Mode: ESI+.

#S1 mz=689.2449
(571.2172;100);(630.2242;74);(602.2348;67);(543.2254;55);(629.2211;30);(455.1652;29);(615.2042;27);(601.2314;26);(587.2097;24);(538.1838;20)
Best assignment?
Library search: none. Formula candidates: C38H38N2NaO9+ 0.17. Mass differences fit C2H4O2 to 629.2211. Eluted at 3.7 min.

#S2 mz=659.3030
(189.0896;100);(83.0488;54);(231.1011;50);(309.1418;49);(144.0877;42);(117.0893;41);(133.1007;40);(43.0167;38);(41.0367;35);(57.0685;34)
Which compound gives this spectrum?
Likely formula C33H48O12 ([M+Na]+, ion C33H48NaO12+). A better scan would help confirm this. Eluted at 3.8 min.
Ranked candidates for C33H48O12 [M+Na]+: CC=C(C)C(=O)OC1C(C)=C2C(C1OC(=O)CCCCCC)C(C)(OC(C)=O)CC(OC(=O)CCC)C1(O)C2OC(=O)C1(C)O (in silico) (0.08); CC=C(C)C(=O)OC1C(C)=C2C(C1OC(=O)CCCCCCC)C(C)(OC(C)=O)CC(OC(=O)CC)C1(O)C2OC(=O)C1(C)O (0.06); CC=C(C)C(=O)OC1C(C)=C2C(C1OC(=O)CCCCC)C(C)(OC(C)=O)CC(OC(=O)CCC)C1(O)C2OC2OCOC21C (0.04); not listed (0.82)
Assigned peaks: 231.1011 C14H15O3+; 189.0896 C12H13O2+; 133.1007 C10H13+; 83.0488 C5H7O+; 43.0167 C2H3O+

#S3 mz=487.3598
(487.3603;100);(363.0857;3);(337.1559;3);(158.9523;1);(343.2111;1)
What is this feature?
The ion is C25H52NaO7+. Another ion of the same compound would help confirm this. Eluted at 4.0 min.

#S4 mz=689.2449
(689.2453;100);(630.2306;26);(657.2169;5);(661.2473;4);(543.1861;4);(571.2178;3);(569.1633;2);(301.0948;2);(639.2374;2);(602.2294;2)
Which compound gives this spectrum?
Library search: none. No formula scored well. Mass differences fit CO to 661.2473, CH4O to 657.2169, C6H10O4 to 543.1861. Eluted at 4.3 min.

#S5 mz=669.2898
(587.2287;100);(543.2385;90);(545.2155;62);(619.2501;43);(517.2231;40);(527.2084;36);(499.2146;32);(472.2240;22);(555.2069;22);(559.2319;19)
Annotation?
Likely formula C37H40N4O8 ([M+H]+, ion C37H41N4O8+). Eluted at 4.6 min.
Assigned peaks: 619.2501 C36H35N4O6+; 587.2287 C35H31N4O5+; 555.2069 C32H31N2O7+; 545.2155 C32H33O8+; 499.2146 C25H31N4O7+

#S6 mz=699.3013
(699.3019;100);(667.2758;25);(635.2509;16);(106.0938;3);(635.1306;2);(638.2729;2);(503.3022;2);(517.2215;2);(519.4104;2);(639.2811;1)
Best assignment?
Best ion formula, uncertain: C38H43N4O9+. Eluted at 5.1 min.
Ranked candidates for C38H42N4O9 [M+H]+: COC(=O)CCC1=C(CC(=O)OC)c2cc3[nH]c(cc4nc(cc5[nH]c(cc1n2)c(CCC(=O)OC)c5CC(=O)OC)C(C)(C)C4=O)c(C)c3C (0.18); COC(=O)CCC1=C(CC(=O)OC)c2cc3[nH]c(cc4nc(cc5[nH]c(cc1n2)c(CCC(=O)OC)c5CC(=O)OC)C(=O)C4(C)C)c(C)c3C (0.11); not listed (0.71)
Assigned peaks: 699.3019 C38H43N4O9+ precursor; 667.2758 C37H39N4O8+; 639.2811 C36H39N4O7+; 635.2509 C36H35N4O7+

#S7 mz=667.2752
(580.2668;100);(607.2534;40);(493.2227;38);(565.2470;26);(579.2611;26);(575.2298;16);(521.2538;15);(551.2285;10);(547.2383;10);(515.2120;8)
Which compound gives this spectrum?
Likely formula C37H38N4O8 ([M+H]+, ion C37H39N4O8+). Likely class: Tetrapyrroles and derivatives. A better scan would help confirm this. Eluted at 5.2 min.
Assigned peaks: 607.2534 C35H35N4O6+; 579.2611 C34H35N4O5+; 575.2298 C34H31N4O5+; 565.2470 C33H33N4O5+; 551.2285 C32H31N4O5+; 547.2383 C31H35N2O7+; 515.2120 C25H31N4O8+

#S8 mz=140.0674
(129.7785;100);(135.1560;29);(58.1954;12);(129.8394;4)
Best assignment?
Best ion formula, uncertain: C5H11NNaO2+. A better scan would help confirm this. Much of the strong signal is not assigned to this ion. Eluted at 5.2 min.

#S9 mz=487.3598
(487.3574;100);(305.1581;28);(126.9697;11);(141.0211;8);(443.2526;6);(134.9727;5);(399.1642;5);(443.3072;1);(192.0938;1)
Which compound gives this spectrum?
Best ion formula, uncertain: C25H52NaO7+. A better scan would help confirm this. Eluted at 5.2 min.

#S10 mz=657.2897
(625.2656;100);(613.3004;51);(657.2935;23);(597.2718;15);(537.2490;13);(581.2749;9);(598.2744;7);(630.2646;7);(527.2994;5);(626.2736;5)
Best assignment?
Best ion formula, uncertain: C36H41N4O8+. A better scan would help confirm this. Eluted at 5.4 min.
Assigned peaks: 657.2935 C36H41N4O8+ precursor; 625.2656 C35H37N4O7+; 613.3004 C35H41N4O6+; 597.2718 C34H37N4O6+; 581.2749 C34H37N4O5+; 527.2994 C32H39N4O3+

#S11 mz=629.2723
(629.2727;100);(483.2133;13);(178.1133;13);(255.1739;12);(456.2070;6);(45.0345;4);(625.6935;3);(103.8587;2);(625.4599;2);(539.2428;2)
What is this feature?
Best ion formula, uncertain: C36H38N4NaO5+. Another ion of the same compound would help confirm this. Eluted at 5.9 min.
Assigned peaks: 629.2727 C36H38N4NaO5+ precursor; 456.2070 C31H26N3O+; 255.1739 C18H23O+; 45.0345 C2H5O+

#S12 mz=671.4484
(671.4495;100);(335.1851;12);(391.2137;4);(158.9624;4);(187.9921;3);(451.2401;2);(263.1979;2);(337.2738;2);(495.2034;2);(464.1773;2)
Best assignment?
Best ion formula, uncertain: C38H64NaO8+. A better scan would help confirm this. Eluted at 5.9 min.
Assigned peaks: 671.4495 C38H64NaO8+ precursor; 337.2738 C21H37O3+; 335.1851 C19H27O5+

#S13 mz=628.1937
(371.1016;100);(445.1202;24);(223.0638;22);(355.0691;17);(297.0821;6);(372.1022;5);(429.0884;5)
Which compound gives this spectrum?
Reads as siloxane background ion. Eluted at 6.0 min.

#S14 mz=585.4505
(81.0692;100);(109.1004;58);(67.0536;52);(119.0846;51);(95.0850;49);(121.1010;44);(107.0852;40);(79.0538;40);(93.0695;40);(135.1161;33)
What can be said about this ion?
The ion is C37H61O5+. Likely class: Glycerolipids. A better scan would help confirm this. Eluted at 6.0 min.
Assigned peaks: 135.1161 C10H15+; 121.1010 C9H13+; 119.0846 C9H11+; 109.1004 C8H13+; 107.0852 C8H11+; 95.0850 C7H11+; 93.0695 C7H9+; 81.0692 C6H9+; 79.0538 C6H7+; 67.0536 C5H7+

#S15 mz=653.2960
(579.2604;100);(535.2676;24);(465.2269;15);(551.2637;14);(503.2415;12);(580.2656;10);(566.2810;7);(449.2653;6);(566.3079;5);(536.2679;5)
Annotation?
Best ion formula, uncertain: C37H41N4O7+. Eluted at 6.1 min.
Ranked candidates for C37H40N4O7 [M+H]+: C=Cc1c2[nH]c(c1C)C=C1N=C(C(=C(O)C(=O)OC)C3=NC(=CC4=NC(=C2)C(C)=C4CC)C(C)=C3C(=O)OC)C(CCC(=O)OC)C1C (0.12); C=Cc1c(C)c2cc3nc(c4c5nc(cc6[nH]c(cc1[nH]2)c(C)c6CC)C(C)=C5C(=O)OC4(OC)C(=O)OC)C(CCC(=O)OC)C3C (0.07); C=CC1=C(C)C2=NC1=CC1=NC(=C(CC)C1=CO)C=C1N=C(C(CC(=O)OC)=C3NC(=C2)C(C)C3CCC(=O)OC)C(C(=O)OC)=C1C (0.05); not listed (0.76)
Assigned peaks: 579.2604 C34H35N4O5+; 551.2637 C33H35N4O4+

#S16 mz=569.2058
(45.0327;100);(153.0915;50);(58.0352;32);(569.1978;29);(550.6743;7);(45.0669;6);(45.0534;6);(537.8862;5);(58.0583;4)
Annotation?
Tentatively CCC(=O)c1ccc(Cl)cc1-c1cc(=O)n(C(CCOC(C)(C)C)C(=O)Nc2ccc(C(=O)O)cc2)cc1OC (C30H33ClN2O7, [M+H]+). A better scan would help confirm this. Eluted at 6.2 min.
Ranked candidates for C30H33ClN2O7 [M+H]+: CCC(=O)c1ccc(Cl)cc1-c1cc(=O)n(C(CCOC(C)(C)C)C(=O)Nc2ccc(C(=O)O)cc2)cc1OC (0.66); not listed (0.34)
Assigned peaks: 569.1978 C30H34ClN2O7+ precursor; 153.0915 C9H13O2+; 45.0327 C2H5O+

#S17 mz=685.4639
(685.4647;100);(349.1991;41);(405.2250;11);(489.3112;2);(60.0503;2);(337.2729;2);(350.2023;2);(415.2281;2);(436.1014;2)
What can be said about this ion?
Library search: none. Formula candidates: C39H66NaO8+ 0.16. Eluted at 6.4 min.

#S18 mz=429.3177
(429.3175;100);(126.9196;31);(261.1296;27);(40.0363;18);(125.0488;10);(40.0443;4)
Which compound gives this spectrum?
Best ion formula, uncertain: C22H46NaO6+. A better scan would help confirm this. Eluted at 6.5 min.

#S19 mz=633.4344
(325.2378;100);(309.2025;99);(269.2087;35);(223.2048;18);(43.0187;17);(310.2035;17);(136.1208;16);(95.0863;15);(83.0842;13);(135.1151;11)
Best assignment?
Best ion formula, uncertain: C35H62NaO8+. Another ion of the same compound would help confirm this. Eluted at 6.6 min.
Assigned peaks: 325.2378 C19H33O4+; 309.2025 C16H30NaO4+; 223.2048 C15H27O+; 95.0863 C7H11+; 83.0842 C6H11+; 43.0187 C2H3O+

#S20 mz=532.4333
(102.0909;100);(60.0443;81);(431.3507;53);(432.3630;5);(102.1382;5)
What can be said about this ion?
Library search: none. Formula candidates: C33H58NO4+ 0.39. Small ions: 60.0443 C2H6NO+. Eluted at 7.0 min.

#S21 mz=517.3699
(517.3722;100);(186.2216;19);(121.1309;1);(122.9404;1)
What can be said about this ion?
Best ion formula, uncertain: C26H54NaO8+. Another ion of the same compound would help confirm this. Eluted at 7.2 min.

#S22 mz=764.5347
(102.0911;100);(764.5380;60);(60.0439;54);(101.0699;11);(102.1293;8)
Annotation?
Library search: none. No formula scored well. Small ions: 101.0699 C4H9N2O+, 60.0439 C2H6NO+. Eluted at 8.8 min.

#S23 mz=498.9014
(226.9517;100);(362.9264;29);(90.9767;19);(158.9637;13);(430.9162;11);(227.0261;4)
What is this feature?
Reads as inorganic or metal-containing ion. Eluted at 9.8 min.

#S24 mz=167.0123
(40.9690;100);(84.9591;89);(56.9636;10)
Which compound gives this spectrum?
Reads as inorganic or metal-containing ion. Eluted at 10.0 min.

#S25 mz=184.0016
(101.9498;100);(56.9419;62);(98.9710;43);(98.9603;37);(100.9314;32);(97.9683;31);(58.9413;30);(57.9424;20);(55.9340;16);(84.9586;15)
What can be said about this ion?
Reads as inorganic or metal-containing ion. Eluted at 10.0 min.

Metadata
Organism or sample type: Thapsia garganica
Preparation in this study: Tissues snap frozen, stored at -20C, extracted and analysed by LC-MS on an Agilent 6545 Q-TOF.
Dataset: Thapsia Chemical Defense
Keywords: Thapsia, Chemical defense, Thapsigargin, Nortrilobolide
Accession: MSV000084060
